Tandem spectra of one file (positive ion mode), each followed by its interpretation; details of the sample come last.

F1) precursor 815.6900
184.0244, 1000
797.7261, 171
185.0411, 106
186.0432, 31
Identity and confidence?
Best ion formula, uncertain: C47H94N2O6P+. The selected precursor is its M+2 isotope peak. tR 23.5 min.

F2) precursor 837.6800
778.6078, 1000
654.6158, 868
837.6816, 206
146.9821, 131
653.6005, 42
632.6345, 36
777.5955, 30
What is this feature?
Probably SM 42:1;O2, C47H95N2O6P, as [M+Na]+. tR 23.6 min.
Assigned peaks: 837.6816 C47H95N2NaO6P+ (precursor); 778.6078 C44H86NNaO6P+ (C3H9N lost); 146.9821 C2H5NaO4P+

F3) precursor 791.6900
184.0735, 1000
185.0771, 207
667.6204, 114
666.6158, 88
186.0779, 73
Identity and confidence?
A weak lead: PE-Cer 43:0;O2, C45H93N2O6P, [M+H]+. The selected precursor is its M+2 isotope peak. tR 23.7 min.

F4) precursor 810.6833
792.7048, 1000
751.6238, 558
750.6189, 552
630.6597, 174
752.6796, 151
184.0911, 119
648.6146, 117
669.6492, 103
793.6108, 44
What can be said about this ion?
Best ion formula, uncertain: C48H92NO8+. This scan alone may not settle the call. Much of the strong signal is not assigned to this ion. tR 23.7 min.

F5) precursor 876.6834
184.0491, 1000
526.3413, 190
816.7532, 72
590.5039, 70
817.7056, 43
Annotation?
Best ion formula, uncertain: C52H95NO7P+. This scan alone may not settle the call. tR 23.8 min.
Assigned peaks: 526.3413 C29H51O6P+•

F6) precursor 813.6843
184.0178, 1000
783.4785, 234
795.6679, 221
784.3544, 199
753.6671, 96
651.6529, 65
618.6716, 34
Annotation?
Best ion formula, uncertain: C47H94N2O6P+. This scan alone may not settle the call. tR 23.9 min.

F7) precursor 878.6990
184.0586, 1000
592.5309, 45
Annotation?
Best ion formula, uncertain: C52H97NO7P+. tR 23.9 min.

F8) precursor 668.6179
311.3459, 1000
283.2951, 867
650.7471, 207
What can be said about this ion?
Best ion formula, uncertain: C41H82NO5+. This scan alone may not settle the call. Much of the strong signal is not assigned to this ion. tR 23.9 min.

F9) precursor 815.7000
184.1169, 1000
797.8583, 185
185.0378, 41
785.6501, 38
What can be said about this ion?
Best ion formula, uncertain: C47H96N2O6P+. This scan alone may not settle the call. Much of the strong signal is not assigned to this ion. tR 23.9 min.

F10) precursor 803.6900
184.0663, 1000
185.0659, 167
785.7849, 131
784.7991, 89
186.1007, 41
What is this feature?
Best ion formula, uncertain: C46H94N2O6P+. The selected precursor is its M+2 isotope peak. tR 23.9 min.

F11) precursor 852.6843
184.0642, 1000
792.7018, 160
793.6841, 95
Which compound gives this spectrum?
A weak lead: PC 42:2, C50H96NO8P, [M+H-H2O]+. This scan alone may not settle the call. tR 24.0 min.
Assigned peaks: 793.6841 C49H94O5P+ (CHNO2 lost)

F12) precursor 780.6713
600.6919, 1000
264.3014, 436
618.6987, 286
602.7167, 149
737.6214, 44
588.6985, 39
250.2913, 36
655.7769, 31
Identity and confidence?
The ion is C47H90NO7+. This scan alone may not settle the call. Much of the strong signal is not assigned to this ion. tR 24.1 min.

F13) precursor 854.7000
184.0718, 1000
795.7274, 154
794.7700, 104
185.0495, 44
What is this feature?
Best ion formula, uncertain: C50H97NO7P+. tR 24.1 min.

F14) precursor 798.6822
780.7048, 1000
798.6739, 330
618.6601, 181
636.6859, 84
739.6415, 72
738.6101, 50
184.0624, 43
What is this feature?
The ion is C47H92NO8+. This scan alone may not settle the call. tR 24.1 min.

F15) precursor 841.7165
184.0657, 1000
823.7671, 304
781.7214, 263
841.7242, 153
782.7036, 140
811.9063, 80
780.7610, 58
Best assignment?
Probably SM 44:2;O2, C49H97N2O6P, as [M+H]+. tR 24.2 min.

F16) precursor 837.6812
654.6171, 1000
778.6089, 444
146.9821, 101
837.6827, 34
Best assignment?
Probably SM 42:1;O2, C47H95N2O6P, as [M+Na]+. tR 24.3 min.
Assigned peaks: 837.6827 C47H95N2NaO6P+ (precursor); 778.6089 C44H86NNaO6P+ (C3H9N lost); 146.9821 C2H5NaO4P+

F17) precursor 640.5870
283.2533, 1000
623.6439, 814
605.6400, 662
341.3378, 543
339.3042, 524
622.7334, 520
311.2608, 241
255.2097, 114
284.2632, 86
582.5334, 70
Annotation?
Best ion formula, uncertain: C39H78NO5+. tR 24.3 min.

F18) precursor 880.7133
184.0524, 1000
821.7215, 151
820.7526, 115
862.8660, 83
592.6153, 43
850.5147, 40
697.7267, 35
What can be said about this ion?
Likely formula C52H98NO7P ([M+H]+, ion C52H99NO7P+). This scan alone may not settle the call. tR 24.4 min.

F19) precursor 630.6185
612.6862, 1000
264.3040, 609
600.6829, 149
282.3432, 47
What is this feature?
The ion is C42H80NO2+. This scan alone may not settle the call. Much of the strong signal is not assigned to this ion. tR 24.5 min.

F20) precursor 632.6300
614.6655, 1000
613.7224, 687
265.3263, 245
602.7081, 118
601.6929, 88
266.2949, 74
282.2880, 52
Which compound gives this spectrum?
Reads as inorganic or metal-containing ion. This scan alone may not settle the call. tR 24.5 min.

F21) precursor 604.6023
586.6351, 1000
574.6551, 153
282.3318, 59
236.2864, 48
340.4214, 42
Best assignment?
Reads as inorganic or metal-containing ion. tR 24.5 min.

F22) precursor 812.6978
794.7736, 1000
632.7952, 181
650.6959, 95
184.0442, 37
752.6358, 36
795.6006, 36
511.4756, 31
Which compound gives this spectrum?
Best ion formula, uncertain: C48H94NO8+. Much of the strong signal is not assigned to this ion. tR 24.6 min.

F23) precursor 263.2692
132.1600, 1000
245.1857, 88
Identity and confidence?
Best ion formula, uncertain: C14H35N2O2+. This scan alone may not settle the call. tR 24.6 min.

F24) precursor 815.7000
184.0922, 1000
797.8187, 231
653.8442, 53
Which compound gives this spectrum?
Best ion formula, uncertain: C47H96N2O6P+. This scan alone may not settle the call. Much of the strong signal is not assigned to this ion. tR 24.7 min.

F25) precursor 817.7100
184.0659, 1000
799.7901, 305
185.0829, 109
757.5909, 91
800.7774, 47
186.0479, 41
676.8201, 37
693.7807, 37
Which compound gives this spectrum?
Best ion formula, uncertain: C47H96N2O6P+. The selected precursor is its M+2 isotope peak. tR 24.8 min.

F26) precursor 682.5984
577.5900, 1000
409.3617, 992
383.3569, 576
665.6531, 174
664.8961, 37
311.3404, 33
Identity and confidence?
The ion is C41H80NO6+. This scan alone may not settle the call. tR 24.8 min.

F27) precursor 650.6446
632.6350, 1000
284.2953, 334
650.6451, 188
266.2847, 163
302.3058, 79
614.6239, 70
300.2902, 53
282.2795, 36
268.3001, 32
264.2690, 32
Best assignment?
A weak lead: Cer 42:1;O2, C42H83NO3, [M+H]+. tR 24.8 min.
Assigned peaks: 650.6451 C42H84NO3+ (precursor); 632.6350 C42H82NO2+ (H2O lost); 614.6239 C42H80NO+ (2 H2O lost); 302.3058 C18H40NO2+; 300.2902 C18H38NO2+; 284.2953 C18H38NO+; 266.2847 C18H36N+

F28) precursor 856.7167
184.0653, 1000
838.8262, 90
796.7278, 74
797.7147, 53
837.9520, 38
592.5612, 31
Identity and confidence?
Best ion formula, uncertain: C50H99NO7P+. tR 24.8 min.
Assigned peaks: 797.7147 C49H98O5P+ (CHNO2 lost)

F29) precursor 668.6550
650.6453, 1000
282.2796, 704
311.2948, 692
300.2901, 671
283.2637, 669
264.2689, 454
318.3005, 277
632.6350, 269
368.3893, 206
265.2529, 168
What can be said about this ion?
Probably Cer 42:0;O3, C42H85NO4, as [M+H]+. tR 24.9 min.
Assigned peaks: 650.6453 C42H84NO3+ (H2O lost); 632.6350 C42H82NO2+ (2 H2O lost); 368.3893 C24H50NO+; 318.3005 C18H40NO3+; 311.2948 C20H39O2+; 300.2901 C18H38NO2+; 283.2637 C18H35O2+; 282.2796 C18H36NO+; 265.2529 C18H33O+; 264.2689 C18H34N+

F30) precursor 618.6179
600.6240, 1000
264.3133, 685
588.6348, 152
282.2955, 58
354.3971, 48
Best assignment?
Reads as inorganic or metal-containing ion. tR 24.9 min.

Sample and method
Instrument: LTQ Velos ETD
Sample: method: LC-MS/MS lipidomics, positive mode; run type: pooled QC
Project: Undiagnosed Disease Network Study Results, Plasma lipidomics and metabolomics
